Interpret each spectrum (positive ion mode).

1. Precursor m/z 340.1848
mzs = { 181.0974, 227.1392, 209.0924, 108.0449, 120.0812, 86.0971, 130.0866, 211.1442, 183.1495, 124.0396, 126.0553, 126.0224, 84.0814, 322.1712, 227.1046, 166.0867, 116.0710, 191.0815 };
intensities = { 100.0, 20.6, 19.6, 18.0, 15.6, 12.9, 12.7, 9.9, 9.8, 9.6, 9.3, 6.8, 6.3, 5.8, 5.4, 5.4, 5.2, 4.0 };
annotation = ["C9H13N2O2+ (loss of C7H13NO3)", "C11H19N2O3+ (loss of C5H7NO2)", "C10H13N2O3+ (loss of C6H13NO2)", "C6H6NO+", "C8H10N+", "C5H12N+", "C6H12NO2+", "C11H19N2O2+ (loss of C5H7NO3)", "C10H19N2O+ (loss of C6H7NO4)", "C6H6NO2+", "C6H8NO2+", "", "C5H10N+", "", "", "C9H12NO2+ (loss of C7H14N2O3)", "C5H10NO2+", "C10H11N2O2+ (loss of C6H15NO3)"]
Result: Likely formula C16H25N3O5 ([M+H]+, ion C16H26N3O5+). Observed at 3.3 min.

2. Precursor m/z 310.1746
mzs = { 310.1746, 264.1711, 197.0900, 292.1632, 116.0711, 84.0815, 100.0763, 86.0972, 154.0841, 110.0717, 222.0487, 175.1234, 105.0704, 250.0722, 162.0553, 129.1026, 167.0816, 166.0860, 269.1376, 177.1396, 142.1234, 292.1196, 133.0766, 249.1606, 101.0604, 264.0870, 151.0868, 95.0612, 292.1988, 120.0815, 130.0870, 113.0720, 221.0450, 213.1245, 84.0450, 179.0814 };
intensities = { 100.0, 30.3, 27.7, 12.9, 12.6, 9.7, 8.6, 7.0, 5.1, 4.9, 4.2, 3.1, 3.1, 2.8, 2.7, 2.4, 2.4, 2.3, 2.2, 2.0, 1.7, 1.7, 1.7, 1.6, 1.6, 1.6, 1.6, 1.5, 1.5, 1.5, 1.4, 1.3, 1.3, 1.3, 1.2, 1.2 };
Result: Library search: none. No confident formula. Low-mass fragments fit 142.1234 C8H16NO+, 129.1026 C6H13N2O+, 116.0711 C5H10NO2+, 105.0704 C8H9+, 101.0604 C5H9O2+, 100.0763 C5H10NO+, 86.0972 C5H12N+, 84.0815 C5H10N+. Commonly read as 86.0972 (leucine or isoleucine immonium), 84.0815 (lysine or pipecolate immonium), though other structures fit. Observed at 3.1 min.

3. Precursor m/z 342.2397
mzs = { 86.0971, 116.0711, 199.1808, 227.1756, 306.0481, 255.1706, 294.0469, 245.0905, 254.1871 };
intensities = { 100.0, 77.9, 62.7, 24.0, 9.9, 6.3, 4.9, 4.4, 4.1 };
annotation = ["C5H12N+", "C5H10NO2+", "C11H23N2O+ (loss of C6H9NO3)", "C12H23N2O2+ (loss of C5H9NO2)", "", "C13H23N2O3+ (loss of C4H9NO)", "", "", "C13H24N3O2+ (loss of C4H8O2)"]
Result: Tentatively Ile-Ile-Pro, CCC(C)C(N)C(=O)NC(C(=O)N1CCCC1C(=O)O)C(C)CC or a related isomer (C17H31N3O4, [M+H]+). Likely class: Carboxylic acids and derivatives. Observed at 3.3 min.
Structure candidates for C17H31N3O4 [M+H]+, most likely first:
  Ile-Ile-Pro, CCC(C)C(N)C(=O)NC(C(=O)N1CCCC1C(=O)O)C(C)CC 0.25
  Ile-Leu-Pro, CCC(C)C(N)C(=O)NC(CC(C)C)C(=O)N1CCCC1C(=O)O 0.08
  Leu-Ile-Pro, CCC(C)C(NC(=O)C(N)CC(C)C)C(=O)N1CCCC1C(=O)O 0.05
  Leu-Leu-Pro, CC(C)CC(N)C(=O)NC(CC(C)C)C(=O)N1CCCC1C(=O)O 0.05
  none of these 0.57

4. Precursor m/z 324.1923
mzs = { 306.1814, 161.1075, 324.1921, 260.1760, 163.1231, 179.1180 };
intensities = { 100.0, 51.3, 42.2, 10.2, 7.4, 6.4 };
annotation = ["C16H24N3O3+ (loss of H2O)", "C10H13N2+ (loss of C6H13NO4)", "precursor", "C15H22N3O+ (loss of CH2O2 + H2O)", "C10H15N2+ (loss of C6H11NO4)", "C10H15N2O+ (loss of C6H11NO3)"]
Result: Best ion formula, uncertain: C16H26N3O4+. This scan alone may not settle the call. Observed at 3.3 min.

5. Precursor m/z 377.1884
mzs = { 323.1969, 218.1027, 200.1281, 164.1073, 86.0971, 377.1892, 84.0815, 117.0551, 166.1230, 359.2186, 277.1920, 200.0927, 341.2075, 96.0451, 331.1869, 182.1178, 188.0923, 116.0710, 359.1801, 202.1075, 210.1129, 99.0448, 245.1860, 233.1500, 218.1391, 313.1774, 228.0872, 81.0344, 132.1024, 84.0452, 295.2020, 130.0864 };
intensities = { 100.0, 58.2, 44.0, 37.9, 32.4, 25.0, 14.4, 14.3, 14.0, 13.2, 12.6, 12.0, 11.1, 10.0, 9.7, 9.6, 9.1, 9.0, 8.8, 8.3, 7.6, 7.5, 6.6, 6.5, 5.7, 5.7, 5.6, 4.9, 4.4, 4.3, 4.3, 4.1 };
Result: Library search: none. No confident formula. Low-mass fragments fit 117.0551 C5H9O3+, 116.0710 C5H10NO2+, 99.0448 C5H7O2+, 96.0451 C5H6NO+, 86.0971 C5H12N+, 84.0815 C5H10N+. Commonly read as 86.0971 (leucine or isoleucine immonium), though other structures fit. Observed at 3.1 min.

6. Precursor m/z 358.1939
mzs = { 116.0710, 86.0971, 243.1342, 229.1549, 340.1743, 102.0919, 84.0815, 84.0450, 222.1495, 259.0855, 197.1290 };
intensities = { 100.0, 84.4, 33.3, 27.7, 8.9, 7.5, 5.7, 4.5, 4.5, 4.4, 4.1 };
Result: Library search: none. No confident formula. Low-mass fragments fit 116.0710 C5H10NO2+, 102.0919 C5H12NO+, 86.0971 C5H12N+, 84.0815 C5H10N+. Commonly read as 86.0971 (leucine or isoleucine immonium), though other structures fit. Observed at 3.4 min.

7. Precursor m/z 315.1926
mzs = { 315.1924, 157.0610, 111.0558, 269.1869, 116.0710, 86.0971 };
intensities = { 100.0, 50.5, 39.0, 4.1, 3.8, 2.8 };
annotation = ["precursor", "C6H9N2O3+ (loss of C9H18O2)", "C5H7N2O+", "C14H25N2O3+ (loss of CH2O2)", "C5H10NO2+ (loss of C10H17NO3)", "C5H12N+"]
Result: Best ion formula, uncertain: C15H27N2O5+. This scan alone may not settle the call. Observed at 3.1 min.

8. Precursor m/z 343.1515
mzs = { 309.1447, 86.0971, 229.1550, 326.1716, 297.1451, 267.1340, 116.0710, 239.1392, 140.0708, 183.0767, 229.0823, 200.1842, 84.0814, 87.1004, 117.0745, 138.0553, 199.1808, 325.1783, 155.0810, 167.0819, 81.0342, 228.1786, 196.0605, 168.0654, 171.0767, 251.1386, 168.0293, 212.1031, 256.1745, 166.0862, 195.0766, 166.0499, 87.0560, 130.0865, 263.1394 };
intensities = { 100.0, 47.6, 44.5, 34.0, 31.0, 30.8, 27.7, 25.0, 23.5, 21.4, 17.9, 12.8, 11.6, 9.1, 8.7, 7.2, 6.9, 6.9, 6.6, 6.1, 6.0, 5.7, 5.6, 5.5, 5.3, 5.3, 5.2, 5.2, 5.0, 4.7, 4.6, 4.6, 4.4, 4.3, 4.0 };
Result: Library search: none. Formula candidates: C15H23N2O7+ (score 0.34, explains 77%). Low-mass fragments fit 171.0767 C7H11N2O3+, 138.0553 C7H8NO2+, 116.0710 C5H10NO2+, 86.0971 C5H12N+, 84.0814 C5H10N+, 81.0342 C5H5O+. Commonly read as 86.0971 (leucine or isoleucine immonium), though other structures fit. Observed at 3.3 min.

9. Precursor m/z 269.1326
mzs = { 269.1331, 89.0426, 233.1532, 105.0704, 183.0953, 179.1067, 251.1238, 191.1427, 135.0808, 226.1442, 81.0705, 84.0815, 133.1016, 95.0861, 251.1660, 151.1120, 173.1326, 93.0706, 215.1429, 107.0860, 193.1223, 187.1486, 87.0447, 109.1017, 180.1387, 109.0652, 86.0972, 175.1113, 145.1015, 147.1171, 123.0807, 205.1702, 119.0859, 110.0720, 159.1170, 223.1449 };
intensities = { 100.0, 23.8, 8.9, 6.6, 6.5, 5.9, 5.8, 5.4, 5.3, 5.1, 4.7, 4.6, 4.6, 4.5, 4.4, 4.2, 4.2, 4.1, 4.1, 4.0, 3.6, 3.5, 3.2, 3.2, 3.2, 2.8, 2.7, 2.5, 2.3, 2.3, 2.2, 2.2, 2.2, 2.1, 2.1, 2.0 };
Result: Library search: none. No confident formula. Low-mass fragments fit 173.1326 C13H17+, 159.1170 C12H15+, 147.1171 C11H15+, 145.1015 C11H13+, 135.0808 C9H11O+, 133.1016 C10H13+, 123.0807 C8H11O+, 119.0859 C9H11+, 109.1017 C8H13+, 109.0652 C7H9O+, 107.0860 C8H11+, 105.0704 C8H9+, 95.0861 C7H11+, 93.0706 C7H9+, 87.0447 C4H7O2+, 86.0972 C5H12N+, 84.0815 C5H10N+, 81.0705 C6H9+. Commonly read as 84.0815 (lysine or pipecolate immonium), though other structures fit. Observed at 3.2 min.

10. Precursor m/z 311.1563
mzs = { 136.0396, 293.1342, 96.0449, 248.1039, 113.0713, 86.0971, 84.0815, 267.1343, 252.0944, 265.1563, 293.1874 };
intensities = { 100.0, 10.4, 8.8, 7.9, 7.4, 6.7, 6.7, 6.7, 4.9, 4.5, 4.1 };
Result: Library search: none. No confident formula. Low-mass fragments fit 113.0713 C5H9N2O+, 96.0449 C5H6NO+, 86.0971 C5H12N+, 84.0815 C5H10N+. Observed at 3.3 min.

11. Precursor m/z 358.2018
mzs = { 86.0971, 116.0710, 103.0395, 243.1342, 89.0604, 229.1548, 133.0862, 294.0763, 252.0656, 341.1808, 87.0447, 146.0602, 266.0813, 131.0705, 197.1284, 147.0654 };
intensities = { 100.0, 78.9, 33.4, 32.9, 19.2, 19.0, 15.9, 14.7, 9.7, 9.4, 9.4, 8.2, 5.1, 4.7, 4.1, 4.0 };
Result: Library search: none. No confident formula. Low-mass fragments fit 133.0862 C6H13O3+, 116.0710 C5H10NO2+, 103.0395 C4H7O3+, 89.0604 C4H9O2+, 87.0447 C4H7O2+, 86.0971 C5H12N+. Commonly read as 133.0862 (polyethylene glycol unit), 89.0604 (polyethylene glycol unit), 86.0971 (leucine or isoleucine immonium), though other structures fit. Observed at 3.2 min.

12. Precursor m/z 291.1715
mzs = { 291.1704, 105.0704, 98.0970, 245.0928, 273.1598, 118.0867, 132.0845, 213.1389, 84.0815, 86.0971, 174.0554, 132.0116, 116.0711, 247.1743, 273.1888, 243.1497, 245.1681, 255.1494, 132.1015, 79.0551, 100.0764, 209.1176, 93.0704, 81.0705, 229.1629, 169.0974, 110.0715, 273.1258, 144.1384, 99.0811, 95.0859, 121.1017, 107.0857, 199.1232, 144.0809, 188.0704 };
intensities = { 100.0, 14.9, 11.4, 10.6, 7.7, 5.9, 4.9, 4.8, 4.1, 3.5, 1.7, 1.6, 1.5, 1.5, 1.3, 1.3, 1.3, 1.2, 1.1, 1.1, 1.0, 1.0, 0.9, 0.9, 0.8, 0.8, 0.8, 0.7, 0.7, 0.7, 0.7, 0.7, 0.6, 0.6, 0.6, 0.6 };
annotation = ["precursor", "C8H9+ (loss of C8H14N2O3)", "C6H12N+ (loss of C10H11NO3)", "", "C16H21N2O2+ (loss of H2O)", "C5H12NO2+ (loss of C11H11NO)", "", "C14H17N2+ (loss of C2H6O3)", "C5H10N+", "C5H12N+", "C10H8NO2+ (loss of C6H15NO)", "", "C5H10NO2+ (loss of C11H13NO)", "", "", "C15H19N2O+ (loss of CH4O2)", "", "C16H19N2O+ (loss of 2 H2O)", "C6H14NO2+ (loss of C10H9NO)", "C6H7+", "C5H10NO+ (loss of C11H13NO2)", "C12H17O3+ (loss of C4H6N2)", "C7H9+ (loss of C9H14N2O3)", "C6H9+", "", "C8H13N2O2+ (loss of C8H10O)", "", "", "C8H18NO+ (loss of C8H5NO2)", "C6H11O+ (loss of C10H12N2O2)", "C7H11+ (loss of C9H12N2O3)", "C9H13+ (loss of C7H10N2O3)", "C8H11+ (loss of C8H12N2O3)", "C13H15N2+ (loss of C3H8O3)", "C10H10N+ (loss of C6H13NO3)", "C11H10NO2+ (loss of C5H13NO)"]
Result: Likely formula C16H22N2O3 ([M+H]+, ion C16H23N2O3+). Observed at 3.2 min.

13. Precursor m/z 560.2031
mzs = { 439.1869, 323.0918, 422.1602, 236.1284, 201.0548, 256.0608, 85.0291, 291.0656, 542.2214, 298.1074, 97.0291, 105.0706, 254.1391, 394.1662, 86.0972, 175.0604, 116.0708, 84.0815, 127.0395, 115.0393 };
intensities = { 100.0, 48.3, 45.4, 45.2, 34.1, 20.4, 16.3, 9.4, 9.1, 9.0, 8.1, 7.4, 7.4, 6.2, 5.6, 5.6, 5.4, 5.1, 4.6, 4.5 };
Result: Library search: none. No confident formula. Low-mass fragments fit 116.0708 C5H10NO2+, 105.0706 C8H9+, 97.0291 C5H5O2+, 86.0972 C5H12N+, 85.0291 C4H5O2+, 84.0815 C5H10N+. Observed at 3.2 min.

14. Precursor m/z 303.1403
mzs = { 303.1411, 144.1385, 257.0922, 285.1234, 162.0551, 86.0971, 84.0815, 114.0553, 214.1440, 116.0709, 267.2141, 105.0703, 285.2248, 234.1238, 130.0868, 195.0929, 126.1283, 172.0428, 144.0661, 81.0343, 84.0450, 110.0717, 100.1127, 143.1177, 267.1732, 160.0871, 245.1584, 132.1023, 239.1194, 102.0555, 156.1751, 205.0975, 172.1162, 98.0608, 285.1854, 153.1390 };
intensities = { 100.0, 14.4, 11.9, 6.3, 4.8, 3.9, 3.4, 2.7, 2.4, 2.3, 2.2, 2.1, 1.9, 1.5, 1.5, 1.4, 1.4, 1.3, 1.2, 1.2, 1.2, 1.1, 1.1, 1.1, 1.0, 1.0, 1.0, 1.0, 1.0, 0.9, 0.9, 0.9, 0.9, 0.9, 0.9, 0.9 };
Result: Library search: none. No confident formula. Low-mass fragments fit 160.0871 C9H10N3+, 105.0703 C8H9+, 102.0555 C4H8NO2+, 100.1127 C6H14N+, 98.0608 C5H8NO+, 86.0971 C5H12N+, 84.0815 C5H10N+, 84.0450 C4H6NO+, 81.0343 C5H5O+. Commonly read as 86.0971 (leucine or isoleucine immonium), 84.0815 (lysine or pipecolate immonium), though other structures fit. Observed at 3.2 min.

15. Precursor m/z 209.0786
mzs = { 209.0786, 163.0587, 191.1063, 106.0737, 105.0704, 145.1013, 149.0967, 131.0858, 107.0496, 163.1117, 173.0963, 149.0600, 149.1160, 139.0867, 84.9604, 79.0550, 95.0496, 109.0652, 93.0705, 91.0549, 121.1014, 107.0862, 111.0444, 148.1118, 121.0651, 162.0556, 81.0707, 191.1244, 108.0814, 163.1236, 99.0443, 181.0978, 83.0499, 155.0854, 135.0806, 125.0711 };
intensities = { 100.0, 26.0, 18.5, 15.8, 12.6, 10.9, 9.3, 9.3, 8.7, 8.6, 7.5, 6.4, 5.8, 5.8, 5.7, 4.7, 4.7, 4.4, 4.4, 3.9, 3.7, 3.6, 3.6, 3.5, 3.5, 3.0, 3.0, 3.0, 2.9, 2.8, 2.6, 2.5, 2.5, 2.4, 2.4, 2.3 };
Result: Composition C9H14NaO4+; not identified further. This ion alone may not settle the call. Observed at 3.1 min.

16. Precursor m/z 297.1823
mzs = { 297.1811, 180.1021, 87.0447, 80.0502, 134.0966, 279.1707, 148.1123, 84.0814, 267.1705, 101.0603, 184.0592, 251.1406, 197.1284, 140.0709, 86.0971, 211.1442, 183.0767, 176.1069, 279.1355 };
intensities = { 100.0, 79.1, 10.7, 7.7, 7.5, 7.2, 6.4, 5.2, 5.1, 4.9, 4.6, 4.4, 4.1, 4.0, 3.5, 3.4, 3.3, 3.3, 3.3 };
annotation = ["precursor", "C10H14NO2+ (loss of C5H11NO2)", "C4H7O2+", "C5H6N+", "C9H12N+ (loss of C6H13NO4)", "C15H23N2O3+ (loss of H2O)", "C10H14N+ (loss of C5H11NO4)", "C5H10N+", "C14H23N2O3+ (loss of CH2O)", "C5H9O2+ (loss of C10H16N2O2)", "", "C13H19N2O3+ (loss of C2H6O)", "C10H17N2O2+ (loss of C5H8O2)", "C7H10NO2+ (loss of C8H15NO2)", "C5H12N+", "C11H19N2O2+ (loss of C4H6O2)", "C8H11N2O3+ (loss of C7H14O)", "C11H14NO+ (loss of C4H11NO3)", ""]
Result: Best ion formula, uncertain: C15H25N2O4+. This ion alone may not settle the call. Observed at 3.3 min.

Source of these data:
Species: Mus musculus
MS platform: Q Exactive
Preparation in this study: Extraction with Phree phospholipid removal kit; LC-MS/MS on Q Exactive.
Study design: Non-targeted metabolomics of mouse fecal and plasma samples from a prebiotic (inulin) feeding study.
This injection: treatment: inulin prebiotic; extract: Phree phospholipid removal kit; material: feces
Project: Plasma and Fecal Samples
Keywords: metabolomics, plasma
